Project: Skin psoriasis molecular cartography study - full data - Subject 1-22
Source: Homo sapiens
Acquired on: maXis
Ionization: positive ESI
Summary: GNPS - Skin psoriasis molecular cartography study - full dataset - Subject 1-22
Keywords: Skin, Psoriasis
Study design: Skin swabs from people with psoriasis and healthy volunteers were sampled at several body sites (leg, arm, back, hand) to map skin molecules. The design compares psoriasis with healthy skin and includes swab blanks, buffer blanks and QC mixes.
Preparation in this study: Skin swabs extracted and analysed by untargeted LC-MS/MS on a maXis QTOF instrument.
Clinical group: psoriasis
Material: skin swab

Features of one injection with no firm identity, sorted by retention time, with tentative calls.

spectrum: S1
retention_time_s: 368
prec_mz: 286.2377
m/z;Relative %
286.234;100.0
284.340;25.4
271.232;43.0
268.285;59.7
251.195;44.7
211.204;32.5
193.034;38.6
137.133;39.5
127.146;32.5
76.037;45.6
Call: Ion formula C16H32NO3+; adduct and structure open.

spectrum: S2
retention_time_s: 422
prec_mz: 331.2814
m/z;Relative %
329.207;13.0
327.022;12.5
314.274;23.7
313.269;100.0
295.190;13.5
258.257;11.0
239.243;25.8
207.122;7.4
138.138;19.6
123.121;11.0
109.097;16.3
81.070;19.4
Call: Ion formula C19H39O4+; adduct and structure open. This scan alone may not settle the call. Some main peaks are unassigned, so the spectrum may be mixed.

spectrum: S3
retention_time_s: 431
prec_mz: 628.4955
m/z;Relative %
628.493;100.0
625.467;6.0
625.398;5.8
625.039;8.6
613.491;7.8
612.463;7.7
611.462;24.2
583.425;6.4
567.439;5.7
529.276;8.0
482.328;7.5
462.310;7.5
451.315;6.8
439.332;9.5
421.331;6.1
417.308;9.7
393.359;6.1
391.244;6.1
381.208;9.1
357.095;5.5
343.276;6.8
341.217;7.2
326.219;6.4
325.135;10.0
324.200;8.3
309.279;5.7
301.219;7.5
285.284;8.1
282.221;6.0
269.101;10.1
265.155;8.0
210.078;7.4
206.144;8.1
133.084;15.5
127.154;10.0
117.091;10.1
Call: Ion formula C32H70NO10+; adduct and structure open. This scan alone may not settle the call.

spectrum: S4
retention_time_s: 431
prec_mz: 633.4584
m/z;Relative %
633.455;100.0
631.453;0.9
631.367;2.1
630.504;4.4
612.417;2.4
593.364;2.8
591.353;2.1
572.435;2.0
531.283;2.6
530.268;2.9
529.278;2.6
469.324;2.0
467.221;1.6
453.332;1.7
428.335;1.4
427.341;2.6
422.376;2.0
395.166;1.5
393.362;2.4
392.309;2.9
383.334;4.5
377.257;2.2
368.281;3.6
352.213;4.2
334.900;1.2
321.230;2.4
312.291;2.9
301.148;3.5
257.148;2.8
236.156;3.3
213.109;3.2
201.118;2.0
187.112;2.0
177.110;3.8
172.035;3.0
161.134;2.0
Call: Best ion formula, uncertain: C32H66NaO10+. This ion alone may not settle the call.

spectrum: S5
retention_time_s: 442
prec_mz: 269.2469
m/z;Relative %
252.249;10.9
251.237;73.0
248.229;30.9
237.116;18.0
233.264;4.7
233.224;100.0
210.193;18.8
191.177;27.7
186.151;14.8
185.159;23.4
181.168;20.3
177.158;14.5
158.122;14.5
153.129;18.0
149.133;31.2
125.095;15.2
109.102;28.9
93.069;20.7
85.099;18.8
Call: C17H33O2+; most likely C17H32O2 as [M+H]+. No structure assigned.

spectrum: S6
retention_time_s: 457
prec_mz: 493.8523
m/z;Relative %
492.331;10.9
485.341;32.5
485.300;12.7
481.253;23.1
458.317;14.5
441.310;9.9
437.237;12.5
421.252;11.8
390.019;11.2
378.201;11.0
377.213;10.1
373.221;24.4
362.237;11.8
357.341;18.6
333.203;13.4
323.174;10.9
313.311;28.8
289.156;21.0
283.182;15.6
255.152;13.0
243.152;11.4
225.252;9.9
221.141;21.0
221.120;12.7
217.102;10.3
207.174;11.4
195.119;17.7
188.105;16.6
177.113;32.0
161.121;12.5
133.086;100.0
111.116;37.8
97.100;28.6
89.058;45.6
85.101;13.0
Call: Fragments with one fitting formula: 111.116 C8H15+, 85.101 C6H13+. No confident formula. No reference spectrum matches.

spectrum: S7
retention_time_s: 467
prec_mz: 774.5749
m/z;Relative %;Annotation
772.425;6.8;
731.497;5.2;
704.425;5.4;
630.529;10.5;
629.524;28.0;
628.519;56.4;C36H70NO7+ loss of C6H10O4
611.399;5.3;
610.498;7.3;
495.367;6.0;C29H51O6+
489.383;6.4;
481.348;7.0;
458.385;11.9;C26H52NO5+
454.348;4.9;
441.369;5.4;
440.368;9.7;
423.300;6.8;
410.226;10.9;
400.306;8.1;C22H42NO5+
385.184;5.6;C19H29O8+
358.212;6.1;
305.148;5.6;
304.201;5.3;
289.256;5.4;
288.257;23.0;
271.249;24.9;
270.244;100.0;C16H32NO2+
261.213;6.5;
252.228;12.8;
245.217;6.4;
195.142;8.6;
183.098;6.2;
181.083;7.7;
171.137;7.0;C10H19O2+
161.118;6.4;C8H17O3+
135.113;6.5;
133.085;9.0;
Call: C42H80NO11+; most likely C42H79NO11 as [M+H]+. No structure assigned. Confidence 0.75.
Chance of each structure for C42H79NO11 [M+H]+: Rhizoleucinoside, CCCCCCCC(CC(=O)NC(CO)CC(C)C)OC(=O)CC(CCCCCCC)OC(=O)CC(CCCCCCC)OC1OC(C)C(O)C(O)C1O, p=0.38 | something else, p=0.62
